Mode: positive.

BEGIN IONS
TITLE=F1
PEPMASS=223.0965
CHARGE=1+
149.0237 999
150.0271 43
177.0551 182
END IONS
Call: [M+H]+ of C12H14O4, probably Diethyl phthalate, CCOC(=O)c1ccccc1C(=O)OCC. Likely class: Benzene and substituted derivatives. RT 3.3 min.
Chance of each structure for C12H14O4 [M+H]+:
- 85% Diethyl phthalate, CCOC(=O)c1ccccc1C(=O)OCC
- 15% not listed
Peaks:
- 177.0551 C10H9O3+
- 149.0237 C8H5O3+

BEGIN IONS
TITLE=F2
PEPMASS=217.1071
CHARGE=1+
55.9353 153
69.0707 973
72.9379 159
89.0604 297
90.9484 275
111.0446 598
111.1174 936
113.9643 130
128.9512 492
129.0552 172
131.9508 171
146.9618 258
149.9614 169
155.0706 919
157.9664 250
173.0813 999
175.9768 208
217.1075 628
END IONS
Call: [M+H]+ of C10H16O5; best candidate, uncertain: Lactone G (AA-DEG), O=C1CCCCC(=O)OCCOCCO1. RT 3.8 min.
Chance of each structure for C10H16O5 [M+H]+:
- 56% Lactone G (AA-DEG), O=C1CCCCC(=O)OCCOCCO1
- 44% not listed
Peaks:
- 217.1075 precursor
- 173.0813 C8H13O4+
- 155.0706 C8H11O3+
- 129.0552 C6H9O3+
- 111.1174 C8H15+
- 111.0446 C6H7O2+
- 89.0604 C4H9O2+
- 69.0707 C5H9+

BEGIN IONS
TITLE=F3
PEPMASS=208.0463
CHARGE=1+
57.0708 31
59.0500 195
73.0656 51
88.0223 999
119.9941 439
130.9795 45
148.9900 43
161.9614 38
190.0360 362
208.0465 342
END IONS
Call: Likely formula C7H13NO2S2 ([M+H]+, ion C7H14NO2S2+). RT 4.7 min.
Chance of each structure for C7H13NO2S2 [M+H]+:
- 7% CC(CSC(=S)N(C)C)C(=O)O (in silico)
- 3% 2-(dimethylcarbamothioylsulfanyl)butanoic acid, CCC(SC(=S)N(C)C)C(=O)O
- 90% not listed
Peaks:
- 208.0465 precursor
- 190.0360 C7H12NOS2+
- 119.9941 C3H6NS2+
- 88.0223 C3H6NS+
- 73.0656 C4H9O+
- 59.0500 C3H7O+

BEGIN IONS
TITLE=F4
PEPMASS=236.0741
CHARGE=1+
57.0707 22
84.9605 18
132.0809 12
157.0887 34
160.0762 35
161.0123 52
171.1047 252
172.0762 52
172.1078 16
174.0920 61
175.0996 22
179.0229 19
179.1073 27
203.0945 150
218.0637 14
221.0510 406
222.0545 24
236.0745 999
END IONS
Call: [M+H]+ of C12H13NO2S; best candidate, uncertain: 5-(dimethylamino)naphthalene-1-sulfinic acid, CN(C)c1cccc2c(S(=O)O)cccc12. RT 4.9 min.
Chance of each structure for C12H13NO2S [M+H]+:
- 54% 5-(dimethylamino)naphthalene-1-sulfinic acid, CN(C)c1cccc2c(S(=O)O)cccc12
- 46% not listed
Peaks:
- 236.0745 precursor
- 174.0920 C11H12NO+
- 172.0762 C11H10NO+
- 160.0762 C10H10NO+
- 57.0707 C4H9+

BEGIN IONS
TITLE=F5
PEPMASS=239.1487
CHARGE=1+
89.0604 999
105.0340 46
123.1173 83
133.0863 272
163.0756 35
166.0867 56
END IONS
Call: [M+H]+ of C10H22O6, probably pentaethylene glycol, OCCOCCOCCOCCOCCO. RT 5.4 min.
Chance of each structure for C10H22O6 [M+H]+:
- 88% pentaethylene glycol, OCCOCCOCCOCCOCCO
- 12% not listed
Peaks:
- 133.0863 C6H13O3+ (piece *CCOCCOCCO)
- 123.1173 C9H15+
- 105.0340 C7H5O+
- 89.0604 C4H9O2+ (piece *CCOCCO)

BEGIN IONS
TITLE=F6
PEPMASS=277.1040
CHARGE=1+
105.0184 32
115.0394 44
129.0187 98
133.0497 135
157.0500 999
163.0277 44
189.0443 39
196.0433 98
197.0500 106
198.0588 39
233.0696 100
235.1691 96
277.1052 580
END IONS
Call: Formula: undetermined. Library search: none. RT 5.6 min.

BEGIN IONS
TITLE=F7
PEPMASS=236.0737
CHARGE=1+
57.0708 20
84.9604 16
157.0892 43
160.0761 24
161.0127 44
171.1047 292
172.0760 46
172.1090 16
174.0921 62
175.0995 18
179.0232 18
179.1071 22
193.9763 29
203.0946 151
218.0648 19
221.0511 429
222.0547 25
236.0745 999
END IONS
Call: [M+H]+ of C12H13NO2S; best candidate, uncertain: 5-(dimethylamino)naphthalene-1-sulfinic acid, CN(C)c1cccc2c(S(=O)O)cccc12. RT 5.6 min.
Chance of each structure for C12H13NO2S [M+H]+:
- 54% 5-(dimethylamino)naphthalene-1-sulfinic acid, CN(C)c1cccc2c(S(=O)O)cccc12
- 46% not listed
Peaks:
- 236.0745 precursor
- 218.0648 C12H12NOS+
- 174.0921 C11H12NO+
- 172.0760 C11H10NO+
- 160.0761 C10H10NO+
- 57.0708 C4H9+

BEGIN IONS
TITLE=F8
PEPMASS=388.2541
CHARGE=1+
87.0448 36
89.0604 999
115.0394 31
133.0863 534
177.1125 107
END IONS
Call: [M+NH4]+ of C16H34O9, probably Octaethylene glycol, OCCOCCOCCOCCOCCOCCOCCOCCO. Likely class: Organooxygen compounds. RT 7.4 min.
Chance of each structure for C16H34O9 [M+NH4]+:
- 85% Octaethylene glycol, OCCOCCOCCOCCOCCOCCOCCOCCO
- 15% not listed
Peaks:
- 177.1125 C8H17O4+ (piece *CCOCCOCCOCCO)
- 133.0863 C6H13O3+ (piece *CCOCCOCCO)
- 89.0604 C4H9O2+ (piece *CCOCCO)

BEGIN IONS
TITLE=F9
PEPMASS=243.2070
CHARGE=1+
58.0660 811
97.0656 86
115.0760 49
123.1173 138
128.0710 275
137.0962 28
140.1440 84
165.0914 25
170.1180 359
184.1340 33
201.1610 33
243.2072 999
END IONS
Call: Ion formula probably C13H27N2O2+. RT 7.6 min.
Chance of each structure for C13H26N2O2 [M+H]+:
- 25% propan-2-yl N-(2,2,6,6-tetramethylpiperidin-4-yl)carbamate, CC(C)OC(=O)NC1CC(C)(C)NC(C)(C)C1
- 3% CCCOC(=O)NC1CC(C)(C)NC(C)(C)C1 (in silico)
- 72% not listed
Peaks:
- 243.2072 precursor
- 201.1610 C10H21N2O2+
- 184.1340 C10H18NO2+
- 170.1180 C9H16NO2+
- 140.1440 C9H18N+
- 128.0710 C6H10NO2+
- 123.1173 C9H15+
- 115.0760 C6H11O2+
- 97.0656 C6H9O+
- 58.0660 C3H8N+

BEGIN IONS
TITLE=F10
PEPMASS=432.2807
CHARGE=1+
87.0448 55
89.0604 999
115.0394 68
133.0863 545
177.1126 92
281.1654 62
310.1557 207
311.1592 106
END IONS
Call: [M+NH4]+ of C18H38O10, probably Nonaethylene glycol, OCCOCCOCCOCCOCCOCCOCCOCCOCCO. Likely class: Organooxygen compounds. RT 7.6 min.
Chance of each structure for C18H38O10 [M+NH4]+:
- 84% Nonaethylene glycol, OCCOCCOCCOCCOCCOCCOCCOCCOCCO
- 16% not listed
Peaks:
- 177.1126 C8H17O4+ (piece *CCOCCOCCOCCO)
- 133.0863 C6H13O3+ (piece *CCOCCOCCO)
- 115.0394 C5H7O3+
- 89.0604 C4H9O2+ (piece *CCOCCO)
- 87.0448 C4H7O2+

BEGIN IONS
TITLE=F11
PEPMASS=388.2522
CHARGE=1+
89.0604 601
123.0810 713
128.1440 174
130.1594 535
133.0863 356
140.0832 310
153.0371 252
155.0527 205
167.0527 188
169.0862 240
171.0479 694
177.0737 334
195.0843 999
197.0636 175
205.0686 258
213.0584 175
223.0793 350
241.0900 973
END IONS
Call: Ion formula probably C16H38NO9+. This spectrum alone may not be enough to confirm it. Some main peaks are unassigned, so the spectrum may be mixed. RT 8.2 min.

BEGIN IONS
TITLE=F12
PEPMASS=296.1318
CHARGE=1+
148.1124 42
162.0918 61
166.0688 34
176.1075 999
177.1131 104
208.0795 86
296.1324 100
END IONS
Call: Ion formula probably C15H22NO3S+. RT 8.4 min.
Peaks:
- 296.1324 precursor
- 208.0795 C11H14NOS+
- 176.1075 C11H14NO+
- 162.0918 C10H12NO+
- 148.1124 C10H14N+

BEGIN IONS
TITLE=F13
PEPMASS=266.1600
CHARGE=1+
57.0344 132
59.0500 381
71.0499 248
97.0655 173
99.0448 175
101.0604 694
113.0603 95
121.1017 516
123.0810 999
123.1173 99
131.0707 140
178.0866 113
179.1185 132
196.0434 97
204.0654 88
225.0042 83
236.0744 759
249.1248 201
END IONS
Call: Likely formula C11H20O6 ([M+NH4]+, ion C11H24NO6+). A better scan would help confirm this. RT 8.4 min.
Peaks:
- 178.0866 C10H12NO2+
- 131.0707 C6H11O3+
- 123.1173 C9H15+
- 123.0810 C8H11O+
- 121.1017 C9H13+
- 113.0603 C6H9O2+
- 101.0604 C5H9O2+
- 99.0448 C5H7O2+
- 97.0655 C6H9O+
- 71.0499 C4H7O+
- 59.0500 C3H7O+
- 57.0344 C3H5O+

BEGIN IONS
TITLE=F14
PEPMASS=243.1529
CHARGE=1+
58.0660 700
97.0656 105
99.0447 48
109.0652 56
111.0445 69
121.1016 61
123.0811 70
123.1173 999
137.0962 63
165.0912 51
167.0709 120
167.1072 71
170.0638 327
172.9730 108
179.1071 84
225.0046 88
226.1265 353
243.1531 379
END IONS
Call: Likely formula C12H22N2OS ([M+H]+, ion C12H23N2OS+). RT 8.7 min.
Peaks:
- 243.1531 precursor
- 226.1265 C12H20NOS+
- 170.0638 C8H12NOS+
- 137.0962 C9H13O+
- 123.1173 C9H15+
- 123.0811 C8H11O+
- 121.1016 C9H13+
- 109.0652 C7H9O+
- 97.0656 C6H9O+
- 58.0660 C3H8N+

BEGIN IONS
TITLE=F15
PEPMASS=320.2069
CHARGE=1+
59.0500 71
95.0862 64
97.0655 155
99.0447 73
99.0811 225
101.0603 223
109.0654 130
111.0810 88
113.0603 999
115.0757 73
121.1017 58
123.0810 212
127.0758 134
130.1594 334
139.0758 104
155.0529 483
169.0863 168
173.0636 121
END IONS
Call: Ion formula probably C15H30NO6+. A better scan would help confirm this. RT 9.0 min.
Peaks:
- 169.0863 C9H13O3+
- 139.0758 C8H11O2+
- 127.0758 C7H11O2+
- 123.0810 C8H11O+
- 121.1017 C9H13+
- 115.0757 C6H11O2+
- 113.0603 C6H9O2+
- 111.0810 C7H11O+
- 109.0654 C7H9O+
- 101.0603 C5H9O2+
- 99.0811 C6H11O+
- 99.0447 C5H7O2+
- 97.0655 C6H9O+
- 95.0862 C7H11+
- 59.0500 C3H7O+

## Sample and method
Source given for the study: environmental samples
Material: fracking fluid
Method: hydroxyl derivatization
Dataset: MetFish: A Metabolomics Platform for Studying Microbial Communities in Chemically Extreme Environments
